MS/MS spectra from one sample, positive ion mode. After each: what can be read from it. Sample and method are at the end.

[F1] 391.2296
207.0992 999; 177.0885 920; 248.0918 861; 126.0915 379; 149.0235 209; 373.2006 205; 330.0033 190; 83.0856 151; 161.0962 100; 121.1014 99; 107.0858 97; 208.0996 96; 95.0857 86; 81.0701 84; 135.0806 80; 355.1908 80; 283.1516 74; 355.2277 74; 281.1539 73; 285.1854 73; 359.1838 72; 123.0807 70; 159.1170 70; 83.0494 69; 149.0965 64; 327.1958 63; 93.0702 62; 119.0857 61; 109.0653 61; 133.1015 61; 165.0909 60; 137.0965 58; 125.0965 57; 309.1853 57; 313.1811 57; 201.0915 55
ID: Tentatively Hexa(methoxymethyl)melamine, COCN(COC)c1nc(N(COC)COC)nc(N(COC)COC)n1 or a related isomer (C15H30N6O6, [M+H]+). Confidence 0.69. Retention 15.9 min.
Chance of each structure for C15H30N6O6 [M+H]+: Hexa(methoxymethyl)melamine, COCN(COC)c1nc(N(COC)COC)nc(N(COC)COC)n1, p=22%; none of these, p=78%
Fragment ions: m/z 207.0992 C8H11N6O+; m/z 177.0885 C7H9N6+; m/z 165.0909 C10H13O2+; m/z 161.0962 C11H13O+; m/z 149.0965 C10H13O+; m/z 149.0235 C8H5O3+; m/z 137.0965 C9H13O+; m/z 135.0806 C9H11O+; m/z 133.1015 C10H13+; m/z 126.0915 C7H12NO+; m/z 125.0965 C8H13O+; m/z 123.0807 C8H11O+; m/z 121.1014 C9H13+; m/z 119.0857 C9H11+; m/z 109.0653 C7H9O+; m/z 107.0858 C8H11+; m/z 95.0857 C7H11+; m/z 93.0702 C7H9+; m/z 83.0856 C6H11+; m/z 83.0494 C5H7O+; m/z 81.0701 C6H9+

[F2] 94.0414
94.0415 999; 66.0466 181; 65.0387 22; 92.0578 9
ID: Mass differences fit CO to 66.0466. Low-mass fragments fit 65.0387 C5H5+. No confident formula. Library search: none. Retention 16.0 min.

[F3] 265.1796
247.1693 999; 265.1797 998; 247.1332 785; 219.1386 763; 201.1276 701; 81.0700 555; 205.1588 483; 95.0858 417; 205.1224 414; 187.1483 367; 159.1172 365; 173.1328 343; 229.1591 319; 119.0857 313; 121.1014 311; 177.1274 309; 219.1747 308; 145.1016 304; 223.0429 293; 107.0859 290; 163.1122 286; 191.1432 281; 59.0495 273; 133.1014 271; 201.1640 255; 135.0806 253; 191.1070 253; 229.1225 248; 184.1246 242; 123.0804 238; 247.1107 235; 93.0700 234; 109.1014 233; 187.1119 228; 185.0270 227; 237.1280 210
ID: Tentative composition C16H25O3+. Confidence 0.88. Retention 16.0 min.
Fragment ions: m/z 265.1797 precursor; m/z 247.1693 C16H23O2+ loss of H2O; m/z 229.1591 C16H21O+ loss of 2 H2O; m/z 219.1747 C15H23O+ loss of CH2O2; m/z 219.1386 C14H19O2+ loss of C2H6O; m/z 205.1588 C14H21O+ loss of C2H4O2; m/z 205.1224 C13H17O2+ loss of C3H8O; m/z 201.1640 C15H21+ loss of CH2O2 + H2O; m/z 201.1276 C14H17O+ loss of C2H8O2; m/z 191.1432 C13H19O+ loss of C3H6O2; m/z 191.1070 C12H15O2+ loss of C4H10O; m/z 187.1483 C14H19+ loss of C2H6O3; m/z 187.1119 C13H15O+ loss of C3H10O2; m/z 184.1246 C14H16+•; m/z 177.1274 C12H17O+ loss of C4H8O2; m/z 173.1328 C13H17+ loss of C3H8O3; m/z 163.1122 C11H15O+; m/z 159.1172 C12H15+; m/z 145.1016 C11H13+; m/z 135.0806 C9H11O+; m/z 133.1014 C10H13+; m/z 123.0804 C8H11O+; m/z 121.1014 C9H13+; m/z 119.0857 C9H11+; m/z 109.1014 C8H13+; m/z 107.0859 C8H11+; m/z 95.0858 C7H11+; m/z 93.0700 C7H9+; m/z 81.0700 C6H9+; m/z 59.0495 C3H7O+

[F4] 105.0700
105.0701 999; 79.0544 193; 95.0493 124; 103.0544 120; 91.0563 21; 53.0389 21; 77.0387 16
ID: The ion is C8H9+. Retention 15.9 min.

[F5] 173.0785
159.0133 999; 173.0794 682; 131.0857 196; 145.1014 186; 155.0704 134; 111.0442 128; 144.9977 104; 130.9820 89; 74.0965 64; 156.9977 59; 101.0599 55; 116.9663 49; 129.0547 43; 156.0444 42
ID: Tentative composition C6H14NaO4+. This ion alone may not settle the call. Retention 15.9 min.

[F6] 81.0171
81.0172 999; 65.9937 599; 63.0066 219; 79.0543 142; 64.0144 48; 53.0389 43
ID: Mass differences fit H2O to 63.0066. No confident formula. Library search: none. Retention 15.9 min.

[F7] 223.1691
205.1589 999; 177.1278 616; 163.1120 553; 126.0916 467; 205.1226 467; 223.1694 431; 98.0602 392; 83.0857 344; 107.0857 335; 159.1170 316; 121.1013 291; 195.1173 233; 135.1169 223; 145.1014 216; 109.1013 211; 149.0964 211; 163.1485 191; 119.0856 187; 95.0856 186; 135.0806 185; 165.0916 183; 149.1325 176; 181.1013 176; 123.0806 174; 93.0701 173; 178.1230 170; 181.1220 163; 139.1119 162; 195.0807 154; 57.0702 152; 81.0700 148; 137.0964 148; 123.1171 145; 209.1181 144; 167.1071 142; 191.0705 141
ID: C14H23O2+; most likely C14H22O2 as [M+H]+. No structure assigned. Confidence 0.80. Retention 15.8 min.
Fragment ions: m/z 223.1694 precursor; m/z 205.1589 C14H21O+ loss of H2O; m/z 181.1220 C11H17O2+ loss of C3H6; m/z 177.1278 C12H17O+ loss of C2H6O; m/z 167.1071 C10H15O2+ loss of C4H8; m/z 165.0916 C10H13O2+ loss of C4H10; m/z 163.1485 C12H19+ loss of C2H4O2; m/z 163.1120 C11H15O+ loss of C3H8O; m/z 159.1170 C12H15+ loss of C2H8O2; m/z 149.1325 C11H17+ loss of C3H6O2; m/z 149.0964 C10H13O+ loss of C4H10O; m/z 145.1014 C11H13+ loss of C3H10O2; m/z 139.1119 C9H15O+ loss of C5H8O; m/z 137.0964 C9H13O+ loss of C5H10O; m/z 135.1169 C10H15+ loss of C4H8O2; m/z 135.0806 C9H11O+ loss of C5H12O; m/z 123.1171 C9H15+; m/z 123.0806 C8H11O+; m/z 121.1013 C9H13+; m/z 119.0856 C9H11+; m/z 109.1013 C8H13+; m/z 107.0857 C8H11+; m/z 95.0856 C7H11+; m/z 93.0701 C7H9+; m/z 83.0857 C6H11+; m/z 81.0700 C6H9+; m/z 57.0702 C4H9+

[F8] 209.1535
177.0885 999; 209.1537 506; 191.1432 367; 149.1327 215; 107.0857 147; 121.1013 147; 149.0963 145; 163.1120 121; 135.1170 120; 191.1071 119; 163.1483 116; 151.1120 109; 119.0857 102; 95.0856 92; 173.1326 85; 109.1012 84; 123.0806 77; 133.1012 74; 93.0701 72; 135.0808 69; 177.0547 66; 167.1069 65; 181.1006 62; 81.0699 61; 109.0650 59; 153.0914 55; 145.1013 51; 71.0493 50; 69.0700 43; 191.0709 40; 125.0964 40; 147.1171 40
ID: C13H21O2+; most likely C13H20O2 as [M+H]+. No structure assigned. Confidence 0.75. Retention 15.9 min.
Chance of each structure for C13H20O2 [M+H]+: CC(=O)C=CC12OC1(C)CCCC2(C)C, p=6%; hydroxy-beta-ionone, CC(=O)C=CC1=C(C)CC(O)CC1(C)C, p=4%; none of these, p=90%
Fragment ions: m/z 209.1537 precursor; m/z 191.1432 C13H19O+ loss of H2O; m/z 173.1326 C13H17+ loss of 2 H2O; m/z 167.1069 C10H15O2+ loss of C3H6; m/z 163.1483 C12H19+ loss of CH2O2; m/z 163.1120 C11H15O+ loss of C2H6O; m/z 153.0914 C9H13O2+ loss of C4H8; m/z 151.1120 C10H15O+ loss of C3H6O; m/z 149.1327 C11H17+ loss of C2H4O2; m/z 149.0963 C10H13O+ loss of C3H8O; m/z 147.1171 C11H15+ loss of C2H6O2; m/z 145.1013 C11H13+ loss of C2H8O2; m/z 135.1170 C10H15+ loss of C3H6O2; m/z 135.0808 C9H11O+ loss of C4H10O; m/z 133.1012 C10H13+ loss of C3H8O2; m/z 125.0964 C8H13O+ loss of C5H8O; m/z 123.0806 C8H11O+ loss of C5H10O; m/z 121.1013 C9H13+ loss of C4H8O2; m/z 119.0857 C9H11+ loss of C4H10O2; m/z 109.1012 C8H13+; m/z 109.0650 C7H9O+; m/z 107.0857 C8H11+; m/z 95.0856 C7H11+; m/z 93.0701 C7H9+; m/z 81.0699 C6H9+; m/z 71.0493 C4H7O+; m/z 69.0700 C5H9+

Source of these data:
Acquired on: Q Exactive HF
Preparation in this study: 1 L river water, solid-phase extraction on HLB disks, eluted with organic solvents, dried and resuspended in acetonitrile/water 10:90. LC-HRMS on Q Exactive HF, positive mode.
Method: LC-HRMS Q Exactive HF, positive mode
Extract: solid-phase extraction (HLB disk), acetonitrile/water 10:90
Setting: river, Luxembourg monitoring
Material: river surface water
Dataset: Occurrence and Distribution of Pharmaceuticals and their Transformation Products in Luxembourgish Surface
